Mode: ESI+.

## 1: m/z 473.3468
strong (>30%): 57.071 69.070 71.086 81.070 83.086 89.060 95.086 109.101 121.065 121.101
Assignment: By mass alone: 121.065 C8H9O+, 109.101 C8H13+, 95.086 C7H11+, 89.060 C4H9O2+, 83.086 C6H11+, 81.070 C6H9+, 71.086 C5H11+. Often a marker: 89.060 (polyethylene glycol unit); isomers are possible. Formula: undetermined. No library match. Retention time: 9.1 min.

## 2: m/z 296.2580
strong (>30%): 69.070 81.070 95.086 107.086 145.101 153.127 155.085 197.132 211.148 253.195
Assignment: The ion is C18H34NO2+. This scan alone may not settle the call. Retention time: 9.1 min.
Peak formulas, by exact mass: m/z 69.070 C5H9+; m/z 81.070 C6H9+; m/z 95.086 C7H11+; m/z 107.086 C8H11+; m/z 153.127 C10H17O+

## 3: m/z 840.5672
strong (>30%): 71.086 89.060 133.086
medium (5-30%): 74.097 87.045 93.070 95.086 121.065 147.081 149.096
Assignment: Ion formula probably C42H82NO15+. Retention time: 9.1 min.
Peak formulas, by exact mass: m/z 71.086 C5H11+; m/z 87.045 C4H7O2+; m/z 89.060 C4H9O2+; m/z 93.070 C7H9+; m/z 95.086 C7H11+; m/z 121.065 C8H9O+

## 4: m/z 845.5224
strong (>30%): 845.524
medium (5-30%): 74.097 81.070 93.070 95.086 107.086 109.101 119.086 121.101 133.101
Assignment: Ion formula probably C42H78NaO15+. Another ion of the same compound would help confirm this. Retention time: 9.1 min.
Peak formulas, by exact mass: m/z 81.070 C6H9+; m/z 93.070 C7H9+; m/z 95.086 C7H11+; m/z 107.086 C8H11+; m/z 109.101 C8H13+; m/z 119.086 C9H11+; m/z 845.524 C42H78NaO15+ (precursor)

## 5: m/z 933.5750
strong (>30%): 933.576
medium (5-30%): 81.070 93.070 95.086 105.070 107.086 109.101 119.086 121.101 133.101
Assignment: Ion C46H86NaO17+, likely [M+Na]+ of C46H86O17; structure open. Another ion of the same compound would help confirm this. Retention time: 9.1 min.
Peak formulas, by exact mass: m/z 81.070 C6H9+; m/z 93.070 C7H9+; m/z 95.086 C7H11+; m/z 105.070 C8H9+; m/z 107.086 C8H11+; m/z 109.101 C8H13+; m/z 119.086 C9H11+; m/z 933.576 C46H86NaO17+ (precursor)

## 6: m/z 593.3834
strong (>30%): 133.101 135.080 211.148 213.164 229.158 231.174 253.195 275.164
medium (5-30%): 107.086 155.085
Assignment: By mass alone: 155.085 C12H11+, 135.080 C9H11O+, 107.086 C8H11+. Formula: undetermined. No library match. Retention time: 9.1 min.

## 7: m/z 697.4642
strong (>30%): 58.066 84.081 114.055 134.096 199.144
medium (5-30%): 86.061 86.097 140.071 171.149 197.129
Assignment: By mass alone: 171.149 C9H19N2O+, 140.071 C7H10NO2+, 134.096 C9H12N+, 114.055 C5H8NO2+, 86.097 C5H12N+, 86.061 C4H8NO+, 84.081 C5H10N+. Often a marker: 86.097 (leucine or isoleucine immonium), 84.081 (lysine or pipecolate immonium); isomers are possible. Formula: undetermined. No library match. Retention time: 9.1 min.

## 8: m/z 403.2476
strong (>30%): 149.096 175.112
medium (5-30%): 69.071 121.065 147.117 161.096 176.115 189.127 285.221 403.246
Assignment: Ion C24H35O5+, likely [M+H]+ of C24H34O5; structure open. Retention time: 9.1 min.
Peak formulas, by exact mass: m/z 69.071 C5H9+; m/z 121.065 C8H9O+; m/z 161.096 C11H13O+; m/z 175.112 C12H15O+; m/z 189.127 C13H17O+; m/z 285.221 C20H29O+; m/z 403.246 C24H35O5+ (precursor)

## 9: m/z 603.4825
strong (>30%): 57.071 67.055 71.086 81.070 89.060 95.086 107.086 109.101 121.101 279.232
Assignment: Ion C34H67O8+, likely [M+H]+ of C34H66O8; structure open. Class: Fatty Acyls. This scan alone may not settle the call. Retention time: 9.1 min.
Peak formulas, by exact mass: m/z 57.071 C4H9+; m/z 67.055 C5H7+; m/z 71.086 C5H11+; m/z 81.070 C6H9+; m/z 95.086 C7H11+; m/z 107.086 C8H11+; m/z 109.101 C8H13+; m/z 279.232 C18H31O2+

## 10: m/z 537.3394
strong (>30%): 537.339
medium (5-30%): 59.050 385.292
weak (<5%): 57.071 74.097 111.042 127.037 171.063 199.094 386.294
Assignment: [M+Na]+ of C28H50O8, probably CC(C)(C)CC(C)(C)c1ccc(OCCOCCOCCOCCOCCOCCOCCO)cc1. Class: Benzene and substituted derivatives. Another ion of the same compound would help confirm this. Retention time: 9.1 min.
Peak formulas, by exact mass: m/z 57.071 C4H9+ (piece *C(C)(C)C); m/z 59.050 C3H7O+; m/z 111.042 C4H8NaO2+; m/z 127.037 C4H8NaO3+; m/z 171.063 C6H12NaO4+; m/z 199.094 C8H16NaO4+; m/z 385.292 C20H42NaO5+; m/z 537.339 C28H50NaO8+ (precursor)

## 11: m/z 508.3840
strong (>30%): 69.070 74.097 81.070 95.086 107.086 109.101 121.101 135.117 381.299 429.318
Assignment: By mass alone: 109.101 C8H13+, 107.086 C8H11+, 95.086 C7H11+, 81.070 C6H9+. Formula: undetermined. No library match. Retention time: 9.1 min.

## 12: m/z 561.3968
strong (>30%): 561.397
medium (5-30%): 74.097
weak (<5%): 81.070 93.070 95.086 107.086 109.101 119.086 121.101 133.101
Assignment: By mass alone: 119.086 C9H11+, 109.101 C8H13+, 107.086 C8H11+, 95.086 C7H11+, 93.070 C7H9+, 81.070 C6H9+, 74.097 C4H12N+. Formula: undetermined. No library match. Retention time: 9.1 min.

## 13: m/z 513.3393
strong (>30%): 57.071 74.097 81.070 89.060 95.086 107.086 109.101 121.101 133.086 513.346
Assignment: By mass alone: 109.101 C8H13+, 107.086 C8H11+, 95.086 C7H11+, 89.060 C4H9O2+, 81.070 C6H9+. Often a marker: 89.060 (polyethylene glycol unit); isomers are possible. Formula: undetermined. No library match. Retention time: 9.2 min.

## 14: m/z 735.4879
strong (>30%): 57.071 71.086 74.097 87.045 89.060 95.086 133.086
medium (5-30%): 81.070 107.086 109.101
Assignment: By mass alone: 109.101 C8H13+, 107.086 C8H11+, 95.086 C7H11+, 89.060 C4H9O2+, 87.045 C4H7O2+, 81.070 C6H9+, 74.097 C4H12N+. Often a marker: 89.060 (polyethylene glycol unit); isomers are possible. Formula: undetermined. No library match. Retention time: 9.2 min.

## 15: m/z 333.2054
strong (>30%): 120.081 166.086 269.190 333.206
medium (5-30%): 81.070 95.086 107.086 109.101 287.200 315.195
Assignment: Losses from the precursor: H2O to 315.195, CH2O2 to 287.200, CH2O2 + H2O to 269.190. By mass alone: 120.081 C8H10N+, 109.101 C8H13+, 107.086 C8H11+, 95.086 C7H11+, 81.070 C6H9+. Often a marker: 120.081 (phenylalanine immonium); isomers are possible. Formula: undetermined. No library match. Retention time: 9.2 min.

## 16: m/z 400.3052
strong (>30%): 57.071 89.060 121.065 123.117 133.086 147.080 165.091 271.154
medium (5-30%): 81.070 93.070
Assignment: [M+NH4]+ of C22H38O5; best candidate, uncertain: Triton X-45(n=4), CC(C)(C)CC(C)(C)c1ccc(OCCOCCOCCOCCO)cc1. Class: Benzene and substituted derivatives. Retention time: 9.2 min.
Ranked candidates for C22H38O5 [M+NH4]+: Triton X-45(n=4), CC(C)(C)CC(C)(C)c1ccc(OCCOCCOCCOCCO)cc1 (0.69); something else (0.31)
Peak formulas, by exact mass: m/z 57.071 C4H9+; m/z 81.070 C6H9+; m/z 93.070 C7H9+; m/z 121.065 C8H9O+; m/z 165.091 C10H13O2+; m/z 271.154 C14H23O5+

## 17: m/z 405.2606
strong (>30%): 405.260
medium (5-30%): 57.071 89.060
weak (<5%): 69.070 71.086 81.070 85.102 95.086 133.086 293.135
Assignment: Ion formula probably C22H38NaO5+. Retention time: 9.2 min.
Peak formulas, by exact mass: m/z 57.071 C4H9+; m/z 69.070 C5H9+; m/z 71.086 C5H11+; m/z 81.070 C6H9+; m/z 85.102 C6H13+; m/z 95.086 C7H11+; m/z 293.135 C14H22NaO5+; m/z 405.260 C22H38NaO5+ (precursor)

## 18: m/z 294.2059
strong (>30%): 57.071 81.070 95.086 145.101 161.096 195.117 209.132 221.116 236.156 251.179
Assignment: Ion C17H28NO3+, likely [M+NH4]+ of C17H24O3; structure open. Retention time: 9.2 min.
Peak formulas, by exact mass: m/z 57.071 C4H9+; m/z 81.070 C6H9+; m/z 95.086 C7H11+; m/z 161.096 C11H13O+; m/z 195.117 C15H15+ (loss of C2H13NO3); m/z 209.132 C16H17+ (loss of CH11NO3)

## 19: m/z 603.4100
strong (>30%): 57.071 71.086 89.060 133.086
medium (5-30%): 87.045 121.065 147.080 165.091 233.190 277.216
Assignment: [M+H]+ of C32H58O10; best candidate, uncertain: Igepal CA, CC(C)(C)CC(C)(C)c1ccc(OCCOCCOCCOCCOCCOCCOCCOCCOCCO)cc1. Class: Benzene and substituted derivatives. Retention time: 9.2 min.
Ranked candidates for C32H58O10 [M+H]+: Igepal CA, CC(C)(C)CC(C)(C)c1ccc(OCCOCCOCCOCCOCCOCCOCCOCCOCCO)cc1 (0.54); something else (0.46)
Peak formulas, by exact mass: m/z 57.071 C4H9+; m/z 71.086 C5H11+; m/z 87.045 C4H7O2+; m/z 89.060 C4H9O2+; m/z 121.065 C8H9O+; m/z 165.091 C10H13O2+; m/z 233.190 C16H25O+; m/z 277.216 C18H29O2+

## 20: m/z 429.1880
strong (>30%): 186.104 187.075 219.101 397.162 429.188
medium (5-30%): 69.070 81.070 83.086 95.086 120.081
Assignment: Losses from the precursor: CH4O to 397.162. By mass alone: 120.081 C8H10N+, 95.086 C7H11+, 83.086 C6H11+, 81.070 C6H9+. Often a marker: 120.081 (phenylalanine immonium); isomers are possible. Formula: undetermined. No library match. Retention time: 9.2 min.

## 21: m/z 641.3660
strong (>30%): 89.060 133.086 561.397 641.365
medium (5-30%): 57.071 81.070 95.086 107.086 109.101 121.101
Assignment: Ion C32H58KO10+, likely [M+K]+ of C32H58O10; structure open. Another ion of the same compound would help confirm this. Retention time: 9.2 min.
Peak formulas, by exact mass: m/z 57.071 C4H9+; m/z 81.070 C6H9+; m/z 89.060 C4H9O2+; m/z 95.086 C7H11+; m/z 107.086 C8H11+; m/z 109.101 C8H13+; m/z 641.365 C32H58KO10+ (precursor)

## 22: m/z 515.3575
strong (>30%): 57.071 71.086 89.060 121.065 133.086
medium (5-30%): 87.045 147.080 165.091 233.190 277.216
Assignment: [M+H]+ of C28H50O8, probably CC(C)(C)CC(C)(C)c1ccc(OCCOCCOCCOCCOCCOCCOCCO)cc1. Class: Benzene and substituted derivatives. Retention time: 9.3 min.
Ranked candidates for C28H50O8 [M+H]+: CC(C)(C)CC(C)(C)c1ccc(OCCOCCOCCOCCOCCOCCOCCO)cc1 (0.70); something else (0.30)
Peak formulas, by exact mass: m/z 57.071 C4H9+ (piece *C(C)(C)C); m/z 71.086 C5H11+ (piece *CC(C)(C)C); m/z 87.045 C4H7O2+; m/z 121.065 C8H9O+; m/z 165.091 C10H13O2+; m/z 233.190 C16H25O+ (piece *CCOc1ccc(C(C)(C)CC(C)(C)C)cc1); m/z 277.216 C18H29O2+ (piece *CCOCCOc1ccc(C(C)(C)CC(C)(C)C)cc1)

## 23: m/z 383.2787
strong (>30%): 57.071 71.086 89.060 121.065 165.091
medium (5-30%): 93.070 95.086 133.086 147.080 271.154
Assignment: Tentatively Triton X-45(n=4), CC(C)(C)CC(C)(C)c1ccc(OCCOCCOCCOCCO)cc1 or a related isomer (C22H38O5, [M+H]+). Retention time: 9.3 min.
Ranked candidates for C22H38O5 [M+H]+: Triton X-45(n=4), CC(C)(C)CC(C)(C)c1ccc(OCCOCCOCCOCCO)cc1 (0.20); 2-[2-[2-[2-(4-octylphenoxy)ethoxy]ethoxy]ethoxy]ethanol, CCCCCCCCc1ccc(OCCOCCOCCOCCO)cc1 (0.08); something else (0.72)
Peak formulas, by exact mass: m/z 57.071 C4H9+; m/z 71.086 C5H11+; m/z 93.070 C7H9+; m/z 95.086 C7H11+; m/z 121.065 C8H9O+; m/z 165.091 C10H13O2+; m/z 271.154 C14H23O5+

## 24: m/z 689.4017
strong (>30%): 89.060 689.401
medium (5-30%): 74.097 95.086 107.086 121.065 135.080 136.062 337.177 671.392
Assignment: Ion C40H58NaO8+, likely [M+Na]+ of C40H58O8; structure open. This scan alone may not settle the call. Retention time: 9.3 min.
Peak formulas, by exact mass: m/z 95.086 C7H11+; m/z 107.086 C8H11+; m/z 121.065 C8H9O+; m/z 135.080 C9H11O+; m/z 337.177 C20H26NaO3+; m/z 671.392 C40H56NaO7+ (loss of H2O); m/z 689.401 C40H58NaO8+ (precursor)

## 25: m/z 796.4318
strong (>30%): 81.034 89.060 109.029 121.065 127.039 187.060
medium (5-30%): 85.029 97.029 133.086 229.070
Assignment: By mass alone: 127.039 C6H7O3+, 121.065 C8H9O+, 109.029 C6H5O2+, 97.029 C5H5O2+, 89.060 C4H9O2+, 85.029 C4H5O2+, 81.034 C5H5O+. Often a marker: 89.060 (polyethylene glycol unit); isomers are possible. Formula: undetermined. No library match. Retention time: 9.3 min.

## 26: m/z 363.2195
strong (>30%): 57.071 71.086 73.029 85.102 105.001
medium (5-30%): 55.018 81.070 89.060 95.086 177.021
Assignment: Ion formula probably C18H35O5S+. Retention time: 9.3 min.
Ranked candidates for C18H34O5S [M+H]+: CCCCCCCCCCCCOC(=O)CCS(=O)CCC(=O)O (in silico) (0.17); something else (0.83)
Peak formulas, by exact mass: m/z 55.018 C3H3O+; m/z 57.071 C4H9+; m/z 71.086 C5H11+; m/z 73.029 C3H5O2+; m/z 81.070 C6H9+; m/z 85.102 C6H13+; m/z 95.086 C7H11+; m/z 105.001 C3H5O2S+; m/z 177.021 C6H9O4S+

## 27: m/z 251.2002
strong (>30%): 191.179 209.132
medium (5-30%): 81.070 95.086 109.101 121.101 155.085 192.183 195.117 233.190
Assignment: Ion C16H27O2+, likely [M+H]+ of C16H26O2; structure open. Retention time: 9.3 min.
Ranked candidates for C16H26O2 [M+H]+: Sclareolide, CC1(C)CCCC2(C)C1CCC1(C)OC(=O)CC12 (0.12); CC1CCC2C(C)(C)CCCC23OC(=O)CC13C (0.07); CC1CCC2C(C)(C)CCCC23CC(=O)OC13C (0.05); CC1CC2C(C)(C)CCCC2(C)C2CC(=O)OC12 (0.04); something else (0.72)
Peak formulas, by exact mass: m/z 81.070 C6H9+; m/z 95.086 C7H11+; m/z 109.101 C8H13+; m/z 191.179 C14H23+ (loss of C2H4O2); m/z 233.190 C16H25O+ (loss of H2O)

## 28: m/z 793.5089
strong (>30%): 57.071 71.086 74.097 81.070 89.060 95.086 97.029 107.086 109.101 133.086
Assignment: Ion formula probably C44H73O12+. Retention time: 9.3 min.
Peak formulas, by exact mass: m/z 57.071 C4H9+; m/z 71.086 C5H11+; m/z 81.070 C6H9+; m/z 95.086 C7H11+; m/z 97.029 C5H5O2+; m/z 107.086 C8H11+; m/z 109.101 C8H13+

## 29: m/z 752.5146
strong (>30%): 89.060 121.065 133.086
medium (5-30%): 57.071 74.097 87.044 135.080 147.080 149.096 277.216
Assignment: [M+NH4]+ of C38H70O13; best candidate, uncertain: CC(C)(C)CC(C)(C)c1ccc(OCCOCCOCCOCCOCCOCCOCCOCCOCCOCCOCCOCCO)cc1. Class: Benzene and substituted derivatives. This scan alone may not settle the call. Retention time: 9.3 min.
Ranked candidates for C38H70O13 [M+NH4]+: CC(C)(C)CC(C)(C)c1ccc(OCCOCCOCCOCCOCCOCCOCCOCCOCCOCCOCCOCCO)cc1 (0.69); CCCCCCCCc1ccc(OCCOCCOCCOCCOCCOCCOCCOCCOCCOCCOCCOCCO)cc1 (0.03); something else (0.28)
Peak formulas, by exact mass: m/z 57.071 C4H9+; m/z 87.044 C4H7O2+; m/z 89.060 C4H9O2+; m/z 121.065 C8H9O+; m/z 135.080 C9H11O+; m/z 277.216 C18H29O2+

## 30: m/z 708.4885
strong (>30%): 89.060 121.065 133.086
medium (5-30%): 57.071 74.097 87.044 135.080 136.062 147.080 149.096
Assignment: [M+NH4]+ of C36H66O12; best candidate, uncertain: Octoxynol-11, CC(C)(C)CC(C)(C)c1ccc(OCCOCCOCCOCCOCCOCCOCCOCCOCCOCCOCCO)cc1. Retention time: 9.3 min.
Ranked candidates for C36H66O12 [M+NH4]+: Octoxynol-11, CC(C)(C)CC(C)(C)c1ccc(OCCOCCOCCOCCOCCOCCOCCOCCOCCOCCOCCO)cc1 (0.51); CCCCCCCCc1ccc(OCCOCCOCCOCCOCCOCCOCCOCCOCCOCCOCCO)cc1 (0.08); something else (0.41)
Peak formulas, by exact mass: m/z 57.071 C4H9+; m/z 87.044 C4H7O2+; m/z 89.060 C4H9O2+; m/z 121.065 C8H9O+; m/z 135.080 C9H11O+

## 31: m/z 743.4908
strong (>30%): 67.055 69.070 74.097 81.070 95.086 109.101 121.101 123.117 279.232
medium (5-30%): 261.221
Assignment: By mass alone: 109.101 C8H13+, 95.086 C7H11+, 81.070 C6H9+, 74.097 C4H12N+. Formula: undetermined. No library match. Retention time: 9.3 min.

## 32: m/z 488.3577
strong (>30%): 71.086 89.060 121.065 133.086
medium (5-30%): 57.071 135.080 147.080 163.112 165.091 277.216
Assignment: Tentatively CC(C)(C)CC(C)(C)c1ccc(OCCOCCOCCOCCOCCOCCO)cc1 or a related isomer (C26H46O7, [M+NH4]+). Retention time: 9.3 min.
Ranked candidates for C26H46O7 [M+NH4]+: CC(C)(C)CC(C)(C)c1ccc(OCCOCCOCCOCCOCCOCCO)cc1 (0.18); CCCCCCCCc1ccc(OCCOCCOCCOCCOCCOCCO)cc1 (0.06); something else (0.76)
Peak formulas, by exact mass: m/z 57.071 C4H9+; m/z 71.086 C5H11+; m/z 121.065 C8H9O+; m/z 135.080 C9H11O+; m/z 163.112 C11H15O+; m/z 165.091 C10H13O2+

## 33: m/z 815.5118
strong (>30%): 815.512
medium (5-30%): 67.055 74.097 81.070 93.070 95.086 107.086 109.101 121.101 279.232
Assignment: By mass alone: 109.101 C8H13+, 107.086 C8H11+, 95.086 C7H11+, 93.070 C7H9+, 81.070 C6H9+. Formula: undetermined. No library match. Retention time: 9.3 min.

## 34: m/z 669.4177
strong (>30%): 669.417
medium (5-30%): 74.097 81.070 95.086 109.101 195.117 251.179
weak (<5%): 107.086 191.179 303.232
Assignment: Ion C34H62NaO11+, likely [M+Na]+ of C34H62O11; structure open. Another ion of the same compound would help confirm this. Retention time: 9.4 min.
Peak formulas, by exact mass: m/z 81.070 C6H9+; m/z 95.086 C7H11+; m/z 107.086 C8H11+; m/z 109.101 C8H13+; m/z 191.179 C14H23+; m/z 195.117 C15H15+; m/z 251.179 C19H23+; m/z 303.232 C20H31O2+; m/z 669.417 C34H62NaO11+ (precursor)

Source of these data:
Source given for the study: environmental samples
Instrument: Q Exactive HF
Study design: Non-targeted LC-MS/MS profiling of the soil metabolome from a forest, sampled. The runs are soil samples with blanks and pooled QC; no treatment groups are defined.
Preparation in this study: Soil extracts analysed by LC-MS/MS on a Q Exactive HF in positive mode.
Setting: forest
Material: forest soil
Method: positive mode LC-MS/MS, Q Exactive HF
Dataset: Tuebingen Forest Soil Meta-Metabolome
Accession: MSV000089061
